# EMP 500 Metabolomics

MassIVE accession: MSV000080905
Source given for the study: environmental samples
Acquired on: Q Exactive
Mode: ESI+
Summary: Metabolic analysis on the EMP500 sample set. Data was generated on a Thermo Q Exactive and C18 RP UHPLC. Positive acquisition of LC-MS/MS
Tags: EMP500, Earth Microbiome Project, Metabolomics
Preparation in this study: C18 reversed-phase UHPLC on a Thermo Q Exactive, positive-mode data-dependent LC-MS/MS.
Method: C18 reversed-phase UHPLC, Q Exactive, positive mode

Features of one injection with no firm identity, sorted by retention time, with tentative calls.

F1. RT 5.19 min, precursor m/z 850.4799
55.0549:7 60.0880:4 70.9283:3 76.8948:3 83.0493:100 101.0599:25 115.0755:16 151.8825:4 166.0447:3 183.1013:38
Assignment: Small ions: 115.0755 C6H11O2+, 101.0599 C5H9O2+, 83.0493 C5H7O+, 55.0549 C4H7+. No confident formula. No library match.

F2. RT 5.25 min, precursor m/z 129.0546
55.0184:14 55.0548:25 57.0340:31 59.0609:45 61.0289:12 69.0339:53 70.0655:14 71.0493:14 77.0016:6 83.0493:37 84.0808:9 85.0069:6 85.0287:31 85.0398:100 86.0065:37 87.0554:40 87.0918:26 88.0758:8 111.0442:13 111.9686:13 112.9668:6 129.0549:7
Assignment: Neutral losses: H2O to 111.0442, CH2O2 to 83.0493, C2H4O2 to 69.0339, C2H2O3 to 55.0548. Small ions: 111.0442 C6H7O2+, 87.0554 C3H7N2O+, 85.0398 C3H5N2O+, 85.0287 C4H5O2+, 83.0493 C5H7O+, 71.0493 C4H7O+, 69.0339 C4H5O+, 61.0289 C2H5O2+, 59.0609 C2H7N2+, 57.0340 C3H5O+, 55.0548 C4H7+, 55.0184 C3H3O+. No confident formula. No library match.

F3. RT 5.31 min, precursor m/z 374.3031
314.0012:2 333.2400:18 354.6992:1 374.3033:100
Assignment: Best ion formula, uncertain: C22H41NNaO2+. Another ion of the same compound would help confirm this.

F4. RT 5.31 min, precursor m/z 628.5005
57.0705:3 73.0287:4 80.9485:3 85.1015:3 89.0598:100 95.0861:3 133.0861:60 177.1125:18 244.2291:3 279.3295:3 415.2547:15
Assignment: Tentatively CCCCCCCCCCCCCCOCCOCCOCCOCCOCCOCCOCCOCCOCCO or a related isomer (C32H66O10, [M+NH4]+).
Peak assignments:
73.0287: C3H5O2+
89.0598: C4H9O2+
133.0861: C6H13O3+
177.1125: C8H17O4+
415.2547: C18H39O10+
Structure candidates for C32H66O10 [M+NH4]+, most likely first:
66% CCCCCCCCCCCCCCOCCOCCOCCOCCOCCOCCOCCOCCOCCO
34% something else

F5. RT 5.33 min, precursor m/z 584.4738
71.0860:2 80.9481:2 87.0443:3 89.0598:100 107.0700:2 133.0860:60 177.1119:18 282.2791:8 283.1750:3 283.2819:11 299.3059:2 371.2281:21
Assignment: Tentatively CCCCCCCCCCCCCCOCCOCCOCCOCCOCCOCCOCCOCCO or a related isomer (C30H62O9, [M+NH4]+). Likely class: Organooxygen compounds.
Peak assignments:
89.0598: C4H9O2+
133.0860: C6H13O3+
177.1119: C8H17O4+
282.2791: C18H36NO+
371.2281: C16H35O9+
Structure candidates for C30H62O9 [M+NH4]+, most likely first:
59% CCCCCCCCCCCCCCOCCOCCOCCOCCOCCOCCOCCOCCO
41% something else

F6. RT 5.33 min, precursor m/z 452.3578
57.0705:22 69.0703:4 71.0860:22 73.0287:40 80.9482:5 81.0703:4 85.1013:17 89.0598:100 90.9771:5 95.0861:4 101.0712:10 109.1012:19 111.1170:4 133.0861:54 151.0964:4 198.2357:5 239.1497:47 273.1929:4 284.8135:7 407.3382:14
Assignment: C23H50NO7+; most likely C23H46O7 as [M+NH4]+. No structure assigned. Likely class: Carboxylic acids and derivatives.
Peak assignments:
57.0705: C4H9+
69.0703: C5H9+
71.0860: C5H11+
73.0287: C3H5O2+
85.1013: C6H13+
89.0598: C4H9O2+
95.0861: C7H11+
109.1012: C8H13+
133.0861: C6H13O3+
151.0964: C6H15O4+
239.1497: C10H23O6+
407.3382: C22H47O6+ (CH3NO lost)
Structure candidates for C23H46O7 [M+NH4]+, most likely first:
9% CCCCCCCCCCCCOCCOCCOCCOCCOCCOC=O (in silico)
7% C=CCCCCCCCCCOCCOCCOCCOCCOCCOCCO
84% something else

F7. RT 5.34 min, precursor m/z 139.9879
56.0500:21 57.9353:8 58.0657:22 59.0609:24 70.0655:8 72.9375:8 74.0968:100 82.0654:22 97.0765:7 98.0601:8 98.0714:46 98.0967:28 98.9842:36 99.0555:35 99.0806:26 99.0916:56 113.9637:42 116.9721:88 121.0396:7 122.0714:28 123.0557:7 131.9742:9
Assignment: Likely inorganic or metal-containing ion. This scan alone may not settle the call.

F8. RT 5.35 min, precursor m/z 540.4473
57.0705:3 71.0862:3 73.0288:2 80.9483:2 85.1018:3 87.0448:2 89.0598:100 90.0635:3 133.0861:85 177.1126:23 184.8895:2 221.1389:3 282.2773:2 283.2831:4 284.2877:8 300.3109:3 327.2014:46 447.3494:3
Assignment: Tentatively CCCCCCCCCCCCCCOCCOCCOCCOCCOCCOCCOCCO or a related isomer (C28H58O8, [M+NH4]+). Likely class: Organooxygen compounds.
Peak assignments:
327.2014: C14H31O8+
Structure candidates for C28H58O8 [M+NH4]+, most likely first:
60% CCCCCCCCCCCCCCOCCOCCOCCOCCOCCOCCOCCO
40% something else
